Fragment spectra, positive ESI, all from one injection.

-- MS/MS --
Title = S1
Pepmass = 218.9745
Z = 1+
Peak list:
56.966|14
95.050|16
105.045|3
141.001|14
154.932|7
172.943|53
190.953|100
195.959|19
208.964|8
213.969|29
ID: Likely inorganic or metal-containing ion. tR 16.1 min. Energy setting: 35.

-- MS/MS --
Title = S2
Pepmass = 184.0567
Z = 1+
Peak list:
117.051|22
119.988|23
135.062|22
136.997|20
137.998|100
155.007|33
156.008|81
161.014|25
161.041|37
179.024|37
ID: No confident match or formula. The spectrum may be mixed. tR 16.1 min. Energy setting: 35.

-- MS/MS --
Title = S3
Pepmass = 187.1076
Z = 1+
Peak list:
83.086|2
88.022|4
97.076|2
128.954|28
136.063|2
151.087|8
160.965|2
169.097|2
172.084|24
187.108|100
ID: Ion formula probably C8H15N2O3+. tR 16.3 min. Energy setting: 35.
Chance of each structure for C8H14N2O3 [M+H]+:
COC1=C(N)CC(O)(CO)CC1=N, p=30%
CN=C1CC(O)(CO)CC(N)=C1O (in silico), p=5%
none of these, p=65%
Fragment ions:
83.086 = C6H11+
97.076 = C5H9N2+ (C3H6O3 lost)
151.087 = C8H11N2O+ (2 H2O lost)
169.097 = C8H13N2O2+ (H2O lost)
187.108 = C8H15N2O3+ precursor

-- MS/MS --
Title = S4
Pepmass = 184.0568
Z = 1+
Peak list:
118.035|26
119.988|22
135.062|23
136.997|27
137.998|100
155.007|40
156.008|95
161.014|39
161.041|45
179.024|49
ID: Unassigned. The spectrum may be mixed. tR 16.6 min. Energy setting: 35.

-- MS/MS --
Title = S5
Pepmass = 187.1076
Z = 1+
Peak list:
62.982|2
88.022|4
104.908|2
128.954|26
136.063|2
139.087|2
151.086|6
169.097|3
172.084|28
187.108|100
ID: Ion formula probably C8H15N2O3+. tR 16.8 min. Energy setting: 35.
Chance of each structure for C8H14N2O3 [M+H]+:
COC1=C(N)CC(O)(CO)CC1=N, p=30%
CN=C1CC(O)(CO)CC(N)=C1O (in silico), p=5%
none of these, p=65%
Fragment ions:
139.087 = C7H11N2O+ (CH4O2 lost)
151.086 = C8H11N2O+ (2 H2O lost)
169.097 = C8H13N2O2+ (H2O lost)
187.108 = C8H15N2O3+ precursor

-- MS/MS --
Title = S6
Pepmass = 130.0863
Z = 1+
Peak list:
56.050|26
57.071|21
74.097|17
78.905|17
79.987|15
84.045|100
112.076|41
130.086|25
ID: Likely formula C6H11NO2 ([M+H]+, ion C6H12NO2+). The spectrum may be mixed. tR 16.8 min. Energy setting: 35.
Fragment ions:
56.050 = C3H6N+ (C3H6O2 lost)
57.071 = C4H9+ (C2H3NO2 lost)
74.097 = C4H12N+ (C2O2 lost)
84.045 = C4H6NO+ (C2H6O lost)
112.076 = C6H10NO+ (H2O lost)
130.086 = C6H12NO2+ precursor

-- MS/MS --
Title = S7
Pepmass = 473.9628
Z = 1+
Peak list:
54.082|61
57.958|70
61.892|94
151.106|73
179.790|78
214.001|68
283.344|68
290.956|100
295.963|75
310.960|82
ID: Likely inorganic or metal-containing ion. tR 16.9 min. Energy setting: 35.

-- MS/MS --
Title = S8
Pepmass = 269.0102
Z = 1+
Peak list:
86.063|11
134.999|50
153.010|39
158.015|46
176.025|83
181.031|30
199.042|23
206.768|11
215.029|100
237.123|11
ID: Likely metal adduct ion. tR 16.9 min. Energy setting: 35.

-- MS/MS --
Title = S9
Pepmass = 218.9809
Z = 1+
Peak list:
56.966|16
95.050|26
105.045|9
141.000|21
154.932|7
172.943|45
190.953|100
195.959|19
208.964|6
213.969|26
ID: Likely inorganic or metal-containing ion. The spectrum may be mixed. tR 17.0 min. Energy setting: 35.

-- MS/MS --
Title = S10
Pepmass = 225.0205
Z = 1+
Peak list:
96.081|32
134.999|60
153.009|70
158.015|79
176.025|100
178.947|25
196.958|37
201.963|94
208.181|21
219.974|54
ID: Unassigned. tR 17.1 min. Energy setting: 35.

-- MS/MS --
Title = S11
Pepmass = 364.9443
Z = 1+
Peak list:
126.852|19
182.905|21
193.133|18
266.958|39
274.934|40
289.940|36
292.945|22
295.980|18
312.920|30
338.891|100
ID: Likely inorganic or metal-containing ion. tR 17.1 min. Energy setting: 35.

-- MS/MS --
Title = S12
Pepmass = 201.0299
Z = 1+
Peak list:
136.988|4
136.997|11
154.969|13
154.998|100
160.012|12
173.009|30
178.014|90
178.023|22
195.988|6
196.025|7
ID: Likely magnesium adduct ion: MgC6H11NO3S+. tR 17.3 min. Energy setting: 35.

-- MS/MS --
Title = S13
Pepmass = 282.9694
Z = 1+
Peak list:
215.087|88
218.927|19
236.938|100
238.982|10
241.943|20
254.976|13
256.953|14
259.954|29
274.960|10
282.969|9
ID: Likely inorganic or metal-containing ion. tR 17.3 min. Energy setting: 35.

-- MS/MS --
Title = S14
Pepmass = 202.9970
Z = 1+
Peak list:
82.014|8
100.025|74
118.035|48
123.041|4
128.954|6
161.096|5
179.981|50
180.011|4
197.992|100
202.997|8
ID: Likely magnesium adduct ion: MgC4H7N2O4S+. tR 17.4 min. Energy setting: 35.

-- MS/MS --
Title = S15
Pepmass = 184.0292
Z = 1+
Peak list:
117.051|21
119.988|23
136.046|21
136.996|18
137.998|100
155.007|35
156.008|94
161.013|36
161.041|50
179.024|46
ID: Likely iron adduct ion: FeC6H12N2O+. The spectrum may be mixed. tR 17.4 min. Energy setting: 35.

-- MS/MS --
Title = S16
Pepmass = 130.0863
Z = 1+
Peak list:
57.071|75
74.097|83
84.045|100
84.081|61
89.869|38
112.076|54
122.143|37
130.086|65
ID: Likely formula C6H11NO2 ([M+H]+, ion C6H12NO2+). The spectrum may be mixed. tR 17.5 min. Energy setting: 35.
Chance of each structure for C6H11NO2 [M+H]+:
Pipecolic acid, O=C(O)C1CCCCN1, p=20%
cycloleucine, NC1(C(=O)O)CCCC1, p=4%
2-imino-3-methylpentanoic acid, CCC(C)C(=N)C(=O)O, p=4%
N-(2-methylpropyl)-2-oxoacetamide, CC(C)CNC(=O)C=O, p=3%
none of these, p=69%
Fragment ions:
57.071 = C4H9+ (C2H3NO2 lost)
74.097 = C4H12N+ (C2O2 lost)
84.045 = C4H6NO+ (C2H6O lost)
84.081 = C5H10N+ (CH2O2 lost)
112.076 = C6H10NO+ (H2O lost)
130.086 = C6H12NO2+ precursor

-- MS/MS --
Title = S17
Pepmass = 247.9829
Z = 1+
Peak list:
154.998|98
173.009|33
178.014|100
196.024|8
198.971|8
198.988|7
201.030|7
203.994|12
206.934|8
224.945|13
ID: Precursor loses CO2 to 203.994. Low-mass fragments fit 173.009 C6H5O6+. tR 17.5 min. Energy setting: 35.

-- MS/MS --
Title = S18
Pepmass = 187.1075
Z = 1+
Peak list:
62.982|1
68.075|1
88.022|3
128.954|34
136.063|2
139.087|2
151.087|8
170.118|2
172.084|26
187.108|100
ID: Ion formula probably C8H15N2O3+. tR 17.8 min. Energy setting: 35.

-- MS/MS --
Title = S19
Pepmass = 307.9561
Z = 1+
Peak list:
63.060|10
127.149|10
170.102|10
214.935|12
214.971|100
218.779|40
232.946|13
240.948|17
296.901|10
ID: Likely inorganic or metal-containing ion. tR 17.8 min. Energy setting: 35.

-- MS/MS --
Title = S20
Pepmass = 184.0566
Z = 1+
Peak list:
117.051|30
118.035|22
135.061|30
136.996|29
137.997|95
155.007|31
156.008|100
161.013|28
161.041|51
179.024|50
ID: No annotation. The spectrum may be mixed. tR 18.0 min. Energy setting: 35.

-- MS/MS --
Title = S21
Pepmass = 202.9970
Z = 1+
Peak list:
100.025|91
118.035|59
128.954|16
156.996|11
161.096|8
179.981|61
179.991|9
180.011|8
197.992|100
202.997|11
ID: Likely magnesium adduct ion: MgC4H7N2O4S+. tR 18.1 min. Energy setting: 35.

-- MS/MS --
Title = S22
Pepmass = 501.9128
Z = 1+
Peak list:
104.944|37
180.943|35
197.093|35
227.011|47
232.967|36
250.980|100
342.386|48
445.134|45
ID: Likely inorganic or metal-containing ion. This scan alone may not settle the call. tR 18.4 min. Energy setting: 35.

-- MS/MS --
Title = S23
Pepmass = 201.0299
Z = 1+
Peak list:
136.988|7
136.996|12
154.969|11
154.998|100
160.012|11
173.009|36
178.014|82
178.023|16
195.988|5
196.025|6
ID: Likely magnesium adduct ion: MgC6H11NO3S+. The spectrum may be mixed. tR 18.4 min. Energy setting: 35.

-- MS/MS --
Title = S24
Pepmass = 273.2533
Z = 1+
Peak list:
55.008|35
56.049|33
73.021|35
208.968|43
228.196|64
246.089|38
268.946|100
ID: Likely inorganic or metal-containing ion. This scan alone may not settle the call. tR 18.7 min. Energy setting: 35.

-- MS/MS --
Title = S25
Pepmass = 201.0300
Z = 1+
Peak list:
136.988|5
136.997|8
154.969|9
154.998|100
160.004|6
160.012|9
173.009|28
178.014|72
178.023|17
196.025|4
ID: Likely magnesium adduct ion: MgC6H11NO3S+. tR 18.8 min. Energy setting: 35.

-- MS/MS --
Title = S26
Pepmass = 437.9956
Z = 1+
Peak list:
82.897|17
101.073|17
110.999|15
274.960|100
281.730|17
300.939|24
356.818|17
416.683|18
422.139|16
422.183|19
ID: Likely inorganic or metal-containing ion. tR 18.8 min. Energy setting: 35.

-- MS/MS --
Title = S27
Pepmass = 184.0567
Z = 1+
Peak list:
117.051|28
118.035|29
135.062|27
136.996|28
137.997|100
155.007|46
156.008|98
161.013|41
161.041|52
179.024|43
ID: Unassigned. The spectrum may be mixed. tR 19.0 min. Energy setting: 35.

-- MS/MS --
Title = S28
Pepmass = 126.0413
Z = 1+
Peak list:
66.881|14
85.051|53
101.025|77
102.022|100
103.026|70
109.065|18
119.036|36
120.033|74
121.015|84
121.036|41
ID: No annotation. tR 19.0 min. Energy setting: 35.

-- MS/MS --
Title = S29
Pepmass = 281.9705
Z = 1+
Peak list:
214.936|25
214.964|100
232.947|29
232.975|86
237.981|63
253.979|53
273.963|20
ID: Likely inorganic or metal-containing ion. tR 19.1 min. Energy setting: 35.

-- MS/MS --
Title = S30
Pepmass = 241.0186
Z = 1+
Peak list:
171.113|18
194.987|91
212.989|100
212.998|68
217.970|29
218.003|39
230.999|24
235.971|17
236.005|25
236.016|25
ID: Precursor loses C2H4 to 212.989. The spectrum may be mixed. tR 19.1 min. Energy setting: 35.

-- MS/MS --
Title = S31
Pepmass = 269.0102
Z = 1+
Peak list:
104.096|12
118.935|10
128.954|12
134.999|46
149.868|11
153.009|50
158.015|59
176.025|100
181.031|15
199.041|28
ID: Likely metal adduct ion. tR 19.2 min. Energy setting: 35.

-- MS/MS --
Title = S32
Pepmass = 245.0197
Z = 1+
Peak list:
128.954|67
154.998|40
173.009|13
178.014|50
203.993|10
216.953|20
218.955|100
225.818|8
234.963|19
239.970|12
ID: Not annotated. The spectrum may be mixed. tR 19.2 min. Energy setting: 35.

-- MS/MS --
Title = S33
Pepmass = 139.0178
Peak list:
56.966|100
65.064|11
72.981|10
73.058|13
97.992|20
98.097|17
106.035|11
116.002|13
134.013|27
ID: Likely calcium adduct ion: CaC4H7N2O+. tR 19.8 min. Energy setting: 35.

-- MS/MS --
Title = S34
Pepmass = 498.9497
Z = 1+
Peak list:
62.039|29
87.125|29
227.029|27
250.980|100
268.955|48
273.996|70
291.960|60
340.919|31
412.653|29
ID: Likely inorganic or metal-containing ion. tR 19.9 min. Energy setting: 35.

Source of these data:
MS platform: Q Exactive
Preparation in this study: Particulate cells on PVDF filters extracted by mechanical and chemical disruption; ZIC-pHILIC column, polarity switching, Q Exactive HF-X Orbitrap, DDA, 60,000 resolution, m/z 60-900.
Sample metadata: material: marine particulate matter on filter; time: 6 hours; setting: Puget Sound seawater, 8 m depth, summer; dose: 90 nM; method: HILIC positive mode DDA; treatment: 13C7,15N-labelled homarine; latitude and longitude as deposited: 48.15 N, 123.01 W
Dataset: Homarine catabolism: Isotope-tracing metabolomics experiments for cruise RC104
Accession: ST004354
